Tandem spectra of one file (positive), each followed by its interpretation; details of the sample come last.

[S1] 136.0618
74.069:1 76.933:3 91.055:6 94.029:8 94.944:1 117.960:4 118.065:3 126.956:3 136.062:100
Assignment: Ion formula probably C5H6N5+. Retention time: 1.6 min.

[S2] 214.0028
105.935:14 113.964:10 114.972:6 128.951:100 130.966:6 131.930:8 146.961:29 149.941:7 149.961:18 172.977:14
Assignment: Reads as inorganic or metal-containing ion. (p = 0.80). Retention time: 1.1 min.

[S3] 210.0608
113.964:15 127.980:14 129.018:100[C5H5O4+ (CH7NO3 lost)] 139.003:25 145.967:10 147.029:49[C5H7O5+ (CH5NO2 lost)] 157.013:40[C6H5O5+ (2 H2O + NH3 lost)] 163.977:11 175.024:18[C6H7O6+ (H2O + NH3 lost)] 193.098:13
Assignment: [M+NH4]+ of C6H8O7; best candidate, uncertain: Citric acid, O=C(O)CC(O)(CC(=O)O)C(=O)O. This scan alone may not settle the call. (p = 0.54). Retention time: 0.8 min.
Candidates for C6H8O7 [M+NH4]+, with the chance of each: 0.54 Citric acid, O=C(O)CC(O)(CC(=O)O)C(=O)O; 0.46 none of these

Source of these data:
Instrument: Q Exactive
Run details: extract: methanol-water 1:1; material: Fries; method: reverse phase C18, positive ESI, Q Exactive
Project: Burger ingredients common human diet
Keywords: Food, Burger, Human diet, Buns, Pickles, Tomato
